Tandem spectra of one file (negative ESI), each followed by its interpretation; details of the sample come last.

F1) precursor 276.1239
128.0717(19.7) [C6H10NO2-] | 232.1344(100.0) [C14H18NO2- loss of CO2]
-> C15H18NO4-; most likely C15H19NO4 as [M-H]-. No structure assigned. (p = 0.99).

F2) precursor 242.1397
170.1551(8.2) [C10H20NO- loss of C2O3] | 198.1500(100.0) [C11H20NO2- loss of CO2]
-> C12H20NO4-; most likely C12H21NO4 as [M-H]-. No structure assigned. (p = 0.99).

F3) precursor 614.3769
88.0403(9.9) [C3H6NO2-] | 130.0621(4.8) [C4H8N3O2-] | 154.0622(5.0) [C6H8N3O2-] | 159.0776(4.3) [C6H11N2O3-] | 168.0778(4.2) [C7H10N3O2-] | 172.0729(8.7) [C6H10N3O3-] | 186.0884(6.7) [C7H12N3O3-] | 329.1836(3.5) [C14H25N4O5-]
428.2154(4.7) [C18H30N5O7-] | 442.2308(4.0) [C19H32N5O7-] | 570.3512(35.4) [C27H48N5O8- loss of C2H4O] | 614.3777(100.0) [C29H52N5O9- (precursor)]
-> C29H52N5O9-; most likely C29H53N5O9 as [M-H]-. No structure assigned. (p = 0.78).

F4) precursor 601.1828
258.0772(50.0) [C14H12NO4-] | 300.0878(100.0) [C16H14NO5-] | 601.1823(3.9) [C32H29N2O10- (precursor)]
-> The ion is C32H29N2O10-. A better scan would help confirm this. (p = 0.96).

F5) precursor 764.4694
130.0623(9.0) [C4H8N3O2-] | 235.1821(18.1) [C14H23N2O-] | 270.2191(17.1) [C14H28N3O2-] | 327.2407(9.8) [C16H31N4O3-] | 366.2515(17.8) [C18H32N5O3-] | 384.2622(55.3) [C18H34N5O4-] | 414.2729(19.4) [C19H36N5O5-] | 654.4534(32.0)
684.4677(96.2) | 728.4932(41.6) [C35H66N7O9- loss of HCl] | 764.4698(100.0) [C35H67ClN7O9- (precursor)]
-> C35H67ClN7O9-; most likely C35H67N7O9 as [M+Cl]-. No structure assigned. (p = 0.75).

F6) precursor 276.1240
128.0718(18.9) [C6H10NO2-] | 232.1344(100.0) [C14H18NO2- loss of CO2] | 276.1242(5.4) [C15H18NO4- (precursor)]
-> C15H18NO4-; most likely C15H19NO4 as [M-H]-. No structure assigned. (p = 0.99).

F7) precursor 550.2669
276.1239(72.5) [C15H18NO4-] | 277.1271(12.2) | 550.2669(100.0) [C29H36N5O6- (precursor)]
-> Ion formula probably C29H36N5O6-. (p = 0.78).

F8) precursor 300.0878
136.0405(21.3) [C7H6NO2-] | 258.0775(100.0) [C14H12NO4- loss of C2H2O] | 300.0880(52.3) [C16H14NO5- (precursor)]
-> C16H14NO5-; most likely C16H15NO5 as [M-H]-. No structure assigned. (p = 1.00).
